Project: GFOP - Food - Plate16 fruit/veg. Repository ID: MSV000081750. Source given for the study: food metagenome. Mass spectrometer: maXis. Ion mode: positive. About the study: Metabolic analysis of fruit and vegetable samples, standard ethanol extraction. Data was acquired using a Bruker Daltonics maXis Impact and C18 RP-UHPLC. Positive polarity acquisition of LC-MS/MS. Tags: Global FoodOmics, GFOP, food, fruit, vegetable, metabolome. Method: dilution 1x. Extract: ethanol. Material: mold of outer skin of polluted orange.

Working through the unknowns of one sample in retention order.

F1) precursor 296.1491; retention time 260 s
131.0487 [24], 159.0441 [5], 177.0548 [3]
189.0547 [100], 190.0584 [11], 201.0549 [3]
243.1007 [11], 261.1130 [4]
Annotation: C15H22NO5+; most likely C15H18O5 as [M+NH4]+. No structure assigned. Much of the strong signal is not assigned to this ion.

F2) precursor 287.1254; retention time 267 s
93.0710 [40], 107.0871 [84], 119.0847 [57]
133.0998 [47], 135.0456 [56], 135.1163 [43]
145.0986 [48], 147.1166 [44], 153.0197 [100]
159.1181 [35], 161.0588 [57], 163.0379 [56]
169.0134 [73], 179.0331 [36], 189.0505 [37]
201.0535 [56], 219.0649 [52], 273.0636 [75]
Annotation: Tentative composition C15H20NaO4+.

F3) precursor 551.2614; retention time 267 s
165.0172 [8], 177.0539 [26] C10H9O3+, 189.0548 [8] C11H9O3+
211.0871 [55], 228.0770 [20], 247.0978 [7]
248.1284 [9], 263.1262 [11] C13H20NaO4+, 265.1574 [9]
277.1793 [35] C17H25O3+, 287.1251 [100] C15H20NaO4+, 288.1306 [20]
291.1539 [14], 295.1875 [18] C15H28NaO4+, 301.1067 [33] C17H17O5+
303.1215 [23], 304.0826 [14], 549.3016 [7]
Annotation: Tentative composition C30H40NaO8+. (p = 0.71)

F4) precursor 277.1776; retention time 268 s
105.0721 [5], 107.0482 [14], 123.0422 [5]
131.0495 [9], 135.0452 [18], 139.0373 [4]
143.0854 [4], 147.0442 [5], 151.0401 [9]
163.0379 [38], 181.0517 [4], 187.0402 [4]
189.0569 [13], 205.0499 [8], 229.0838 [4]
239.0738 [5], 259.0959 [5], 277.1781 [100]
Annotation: Unassigned.

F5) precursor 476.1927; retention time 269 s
144.0803 [3], 160.0757 [4], 171.0917 [79] C11H11N2+
172.0948 [11], 199.0864 [100] C12H11N2O+, 200.0893 [15]
228.0764 [38] C12H10N3O2+, 229.0797 [6], 240.0758 [4]
260.1029 [4] C13H14N3O3+, 412.1760 [3], 440.1711 [3]
458.1818 [2]
Annotation: Tentatively Fumiquinazoline E, COC1(C)N=C(O)C(CC2(O)c3ccccc3N3C(=O)C(C)NC32)n2c1nc1ccccc1c2=O (C25H25N5O5, [M+H]+). Class: Diazanaphthalenes. (p = 0.70).
Chance of each structure for C25H25N5O5 [M+H]+: Fumiquinazoline E, COC1(C)N=C(O)C(CC2(O)c3ccccc3N3C(=O)C(C)NC32)n2c1nc1ccccc1c2=O 70%; other 30%

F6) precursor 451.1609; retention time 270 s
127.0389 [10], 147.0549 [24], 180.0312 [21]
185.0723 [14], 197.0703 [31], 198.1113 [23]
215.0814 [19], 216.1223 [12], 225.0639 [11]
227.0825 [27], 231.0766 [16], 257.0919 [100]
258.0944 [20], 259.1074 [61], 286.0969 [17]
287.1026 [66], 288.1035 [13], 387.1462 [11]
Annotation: Fragments with one fitting formula: 147.0549 C8H7N2O+, 127.0389 C6H7O3+.

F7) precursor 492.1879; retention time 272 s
146.0231 [3], 177.0557 [3], 185.1073 [77] C12H13N2+
186.1103 [12], 187.0503 [5] C10H7N2O2+, 197.1082 [4] C13H13N2+
213.1021 [100] C13H13N2O+, 214.1051 [17], 215.0452 [29] C11H7N2O3+
216.0487 [4], 243.1129 [3], 357.0997 [4]
359.1506 [2], 387.1462 [3], 405.1555 [6] C22H21N4O4+
413.1234 [3], 433.1517 [9] C23H21N4O5+, 434.1532 [3]
Annotation: Tentative composition C25H26N5O6+. (p = 0.59).
Chance of each structure for C25H25N5O6 [M+H]+: CC1(C)NC2N(C1=O)c1ccccc1C2(O)CC(C(=O)NCC(=O)O)n1cnc2ccccc2c1=O (in silico) 6%; CC(NC(=O)C(C)NC(=O)C(Cc1c[nH]c2ccccc12)n1c(=O)[nH]c2ccccc2c1=O)C(=O)O 4%; other 90%

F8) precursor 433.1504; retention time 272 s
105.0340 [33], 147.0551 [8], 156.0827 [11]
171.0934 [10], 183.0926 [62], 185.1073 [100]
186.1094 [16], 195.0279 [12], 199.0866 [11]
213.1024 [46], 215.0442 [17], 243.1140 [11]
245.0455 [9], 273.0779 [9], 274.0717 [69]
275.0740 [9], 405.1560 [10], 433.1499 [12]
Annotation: Tentative composition C22H25O9+. A better scan would help confirm this. Much of the strong signal is not assigned to this ion.

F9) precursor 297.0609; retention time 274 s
77.0392 [11] C6H5+, 95.0493 [5] C6H7O+, 105.0340 [100] C7H5O+
106.0383 [6], 119.0503 [12], 121.0649 [25] C8H9O+
131.0500 [6] C9H7O+, 147.0436 [48] C9H7O2+, 148.0504 [8]
161.0609 [7], 162.0601 [7], 175.0389 [6] C10H7O3+
178.0851 [8], 189.0538 [34] C11H9O3+, 190.0572 [14]
205.0490 [16] C11H9O4+, 206.0517 [18], 295.1879 [51]
Annotation: C13H13O8+; most likely C13H12O8 as [M+H]+. No structure assigned. (p = 0.73)

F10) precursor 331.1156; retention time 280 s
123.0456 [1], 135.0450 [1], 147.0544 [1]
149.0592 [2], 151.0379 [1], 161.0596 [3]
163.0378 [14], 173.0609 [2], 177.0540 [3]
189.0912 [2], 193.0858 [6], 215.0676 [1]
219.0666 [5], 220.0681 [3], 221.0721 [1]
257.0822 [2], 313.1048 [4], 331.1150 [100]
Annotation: Tentative composition C16H20NaO6+.

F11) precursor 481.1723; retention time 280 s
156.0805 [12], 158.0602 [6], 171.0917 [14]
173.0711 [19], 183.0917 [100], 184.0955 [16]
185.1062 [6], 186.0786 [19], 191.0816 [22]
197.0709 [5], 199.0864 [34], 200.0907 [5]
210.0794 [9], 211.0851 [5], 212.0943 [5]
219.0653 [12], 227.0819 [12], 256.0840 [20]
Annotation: Reads as calcium adduct ion (CaC14H36N3O10Cl+). (p = 0.55)

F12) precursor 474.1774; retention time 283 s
183.0916 [16] C12H11N2+, 184.0941 [2], 199.0840 [2]
211.0866 [100] C13H11N2O+, 212.0896 [16], 228.0765 [27] C12H10N3O2+
229.0795 [4], 240.0768 [7] C13H10N3O2+, 438.1554 [5] C25H20N5O3+
Annotation: C25H24N5O5+; most likely C25H23N5O5 as [M+H]+. No structure assigned. Class: Diazanaphthalenes. (p = 0.81).
Chance of each structure for C25H23N5O5 [M+H]+: Fumiquinazoline L, CC1(O)NC(=O)C(CC2(O)c3ccccc3N3C(=O)C4(CC4)NC32)n2c1nc1ccccc1c2=O 19%; other 81%

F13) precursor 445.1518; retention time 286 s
144.0813 [4] C10H10N+, 154.0652 [2], 169.0760 [9] C11H9N2+
171.0915 [100] C11H11N2+, 172.0947 [12], 183.0914 [6] C12H11N2+
185.1073 [4] C12H13N2+, 199.0864 [69] C12H11N2O+, 200.0887 [11]
211.0868 [6] C13H11N2O+, 228.0768 [23] C12H10N3O2+, 229.0968 [26] C13H13N2O2+
230.1004 [4], 240.0763 [5] C13H10N3O2+, 241.0612 [4]
257.0922 [15] C14H13N2O3+, 258.0947 [3], 355.1557 [6] C22H19N4O+
Annotation: Tentative composition C24H21N4O5+. (p = 0.54)

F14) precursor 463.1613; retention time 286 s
169.0759 [29] C11H9N2+, 171.0917 [40] C11H11N2+, 172.0952 [5]
183.0918 [20] C12H11N2+, 185.1074 [21] C12H13N2+, 189.0653 [6] C10H9N2O2+
199.0865 [39] C12H11N2O+, 200.0900 [7], 211.0865 [21] C13H11N2O+
213.1019 [12] C13H13N2O+, 229.0973 [100] C13H13N2O2+, 230.0998 [18]
241.0609 [14] C13H9N2O3+, 257.0922 [56] C14H13N2O3+, 258.0953 [9]
355.1553 [25] C22H19N4O+, 356.1584 [8], 383.1495 [8]
Annotation: C24H23N4O6+; most likely C24H22N4O6 as [M+H]+. No structure assigned. (p = 0.81).
Chance of each structure for C24H22N4O6 [M+H]+: CC(=O)c1nc2ccccc2c(=O)n1C(CC1(O)c2ccccc2N2C(=O)C(C)NC21)C(=O)O (in silico) 11%; CC1NC2N(C1=O)c1ccccc1C21CC(n2c(C(O)CO)nc3ccccc3c2=O)C(=O)O1 (in silico) 6%; other 83%

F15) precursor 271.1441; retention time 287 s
81.0695 [3], 91.0554 [6], 105.0349 [14]
106.0660 [11] C7H8N+, 107.0872 [5], 116.0499 [8] C8H6N+
119.0486 [8] C8H7O+, 119.0866 [4], 133.1020 [5] C10H13+
134.0599 [85] C8H8NO+, 135.0632 [6], 135.1169 [7] C10H15+
147.0444 [40] C9H7O2+, 153.0183 [100], 154.0215 [5]
179.0004 [4], 197.0101 [7], 215.0203 [8]
Annotation: Tentative composition C16H19N2O2+. (p = 0.60)

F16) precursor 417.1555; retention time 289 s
147.0552 [7] C8H7N2O+, 169.0757 [32] C11H9N2+, 171.0921 [9] C11H11N2+
183.0920 [20] C12H11N2+, 184.0969 [4], 199.0519 [4]
199.0874 [9] C12H11N2O+, 211.0868 [29] C13H11N2O+, 212.0902 [5]
231.0755 [11] C12H11N2O3+, 241.1494 [4], 243.1129 [100] C14H15N2O2+
244.1159 [15], 271.1075 [60] C15H15N2O3+, 272.1103 [9]
286.0969 [13] C18H12N3O+, 371.1508 [11] C22H19N4O2+, 384.2348 [12]
Annotation: C23H21N4O4+; most likely C23H20N4O4 as [M+H]+. No structure assigned. (p = 0.76).
Chance of each structure: Tryptoquivaline Q, CC1(C)NC2N(C1=O)c1ccccc1C2(O)CC(C(=O)O)n1cnc2ccccc2c1=O as [M+H-H2O]+ 18%; Tryptoquivaline U, CC1(C)NC2N(C1=O)c1ccccc1C21CC(n2cnc3ccccc3c2=O)C(=O)O1 as [M+H]+ 5%; other 77%

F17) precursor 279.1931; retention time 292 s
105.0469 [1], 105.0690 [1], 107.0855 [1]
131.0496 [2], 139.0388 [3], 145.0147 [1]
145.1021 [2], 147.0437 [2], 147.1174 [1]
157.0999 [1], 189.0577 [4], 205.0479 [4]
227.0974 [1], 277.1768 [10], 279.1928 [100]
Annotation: Unassigned.

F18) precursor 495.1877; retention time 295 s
129.0697 [4], 156.0811 [23] C11H10N+, 173.0712 [9] C10H9N2O+
185.1074 [16] C12H13N2+, 191.0818 [12] C10H11N2O2+, 197.1075 [100] C13H13N2+
198.1109 [17], 199.1222 [6] C13H15N2+, 200.0946 [18] C12H12N2O+•
213.1024 [43] C13H13N2O+, 214.1057 [6], 225.1019 [10] C14H13N2O+
226.1088 [6], 241.0971 [13] C14H13N2O2+, 242.1022 [4]
270.0998 [21] C15H14N2O3+•, 271.1043 [5], 287.1031 [7] C15H15N2O4+
Annotation: C25H27N4O7+; most likely C25H26N4O7 as [M+H]+. No structure assigned. (p = 0.84).
Chance of each structure for C25H26N4O7 [M+H]+: CC(O)c1nc2ccccc2c(=O)n1C(CC1(O)c2ccccc2N2C(=O)C(C)(C)N(O)C21)C(=O)O (in silico) 17%; other 83%

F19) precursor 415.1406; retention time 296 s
147.0557 [24] C8H7N2O+, 173.0715 [8] C10H9N2O+, 195.0919 [100] C13H11N2+
196.0950 [15], 197.1074 [13] C13H13N2+, 205.0611 [8] C10H9N2O3+
211.0875 [11] C13H11N2O+, 217.0610 [8] C11H9N2O3+, 223.0864 [57] C14H11N2O+
224.0905 [13], 225.1022 [14] C14H13N2O+, 241.0982 [6] C14H13N2O2+
251.0815 [22] C15H11N2O2+, 252.0829 [5], 269.0922 [88] C15H13N2O3+
270.0950 [16], 286.0971 [6] C18H12N3O+, 288.1142 [4]
Annotation: C23H19N4O4+; most likely C23H18N4O4 as [M+H]+. No structure assigned. Class: Carboxylic acids and derivatives. (p = 0.84).
Chance of each structure for C23H18N4O4 [M+H]+: O=C1OC2(CC1n1cnc3ccccc3c1=O)c1ccccc1N1C(=O)C3(CC3)NC12 (in silico) 23%; other 77%

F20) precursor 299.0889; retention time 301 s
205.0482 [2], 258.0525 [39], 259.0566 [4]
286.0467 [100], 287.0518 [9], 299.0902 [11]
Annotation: Ion formula C15H16NaO5+; adduct and structure open. This ion alone may not settle the call. Much of the strong signal is not assigned to this ion.

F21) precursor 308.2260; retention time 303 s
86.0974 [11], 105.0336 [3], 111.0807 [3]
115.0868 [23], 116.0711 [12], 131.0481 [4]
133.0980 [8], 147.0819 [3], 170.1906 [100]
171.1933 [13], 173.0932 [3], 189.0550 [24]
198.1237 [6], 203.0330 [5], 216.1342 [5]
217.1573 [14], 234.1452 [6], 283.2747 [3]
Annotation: Fragments with one fitting formula: 170.1906 C11H24N+.

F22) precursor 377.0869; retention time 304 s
130.0653 [4], 203.0332 [3], 204.0373 [3]
215.0354 [3], 216.0377 [3], 287.0197 [5]
316.0597 [4], 319.0455 [87] C15H11O8+, 320.0485 [15]
344.0534 [26] C17H12O8+•, 345.0598 [15] C17H13O8+, 347.0399 [100] C16H11O9+
348.0430 [19], 349.0439 [3], 362.0636 [39] C17H14O9+•
363.0676 [6], 375.1083 [4], 377.0868 [74] C18H17O9+ (precursor)
Annotation: [M+H]+ of C18H16O9; a weak lead is Limocitrol, COc1cc(-c2oc3c(OC)c(O)c(OC)c(O)c3c(=O)c2O)ccc1O or something close to it. Class: Flavonoids. (p = 0.50)

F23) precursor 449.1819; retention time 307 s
147.0553 [5] C8H7N2O+, 183.0919 [33] C12H11N2+, 184.0947 [5]
185.0716 [5] C11H9N2O+, 185.1074 [10] C12H13N2+, 197.1074 [8] C13H13N2+
199.0502 [4] C11H7N2O2+, 213.1023 [9] C13H13N2O+, 225.1023 [23] C14H13N2O+
226.1054 [4], 231.0764 [8] C12H11N2O3+, 257.1286 [100] C15H17N2O2+
258.1316 [19], 285.1235 [73] C16H17N2O3+, 286.0995 [11] C20H14O2+•
286.1259 [14], 314.0922 [4], 385.1660 [9] C23H21N4O2+
Annotation: Tentatively Tryptoquivaline P, COC(=O)C(CC1(O)c2ccccc2N2C(=O)C(C)(C)NC21)n1cnc2ccccc2c1=O (C24H24N4O5, [M+H]+). Class: Carboxylic acids and derivatives. (p = 0.69).
Chance of each structure for C24H24N4O5 [M+H]+: Tryptoquivaline P, COC(=O)C(CC1(O)c2ccccc2N2C(=O)C(C)(C)NC21)n1cnc2ccccc2c1=O 69%; other 31%

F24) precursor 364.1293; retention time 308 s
130.0648 [47] C9H8N+, 131.0652 [5], 132.0446 [30] C8H6NO+
146.0507 [6], 147.0546 [64] C8H7N2O+, 158.0600 [100] C10H8NO+
159.0625 [9], 171.0558 [8] C10H7N2O+, 173.0711 [28] C10H9N2O+
186.0554 [10] C11H8NO2+, 199.0503 [17] C11H7N2O2+, 218.0816 [6] C12H12NO3+
228.0778 [6], 231.0770 [11] C12H11N2O3+, 286.0968 [39] C18H12N3O+
287.1005 [11], 314.0951 [8], 346.1180 [11] C20H16N3O3+
Annotation: C20H18N3O4+; most likely C20H17N3O4 as [M+H]+. No structure assigned. (p = 0.88)

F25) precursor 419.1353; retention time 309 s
130.0651 [3], 142.0658 [3], 147.0555 [11] C8H7N2O+
155.0722 [4], 156.0802 [16] C11H10N+, 158.0598 [3]
171.0919 [10] C11H11N2+, 182.0843 [4], 183.0917 [100] C12H11N2+
184.0956 [15], 199.0865 [13] C12H11N2O+, 210.0786 [5]
227.0809 [5] C13H11N2O2+, 228.0881 [2], 243.0876 [3]
256.0840 [5], 286.0982 [4] C18H12N3O+, 288.1133 [6] C18H14N3O+
Annotation: Tentatively Tryptoquivaline H, CC1C(=O)N2c3ccccc3C3(CC(n4cnc5ccccc5c4=O)C(=O)O3)C2N1O (C22H18N4O5, [M+H]+). Class: Carboxylic acids and derivatives. (p = 0.67).
Chance of each structure for C22H18N4O5 [M+H]+: Tryptoquivaline H, CC1C(=O)N2c3ccccc3C3(CC(n4cnc5ccccc5c4=O)C(=O)O3)C2N1O 67%; other 33%
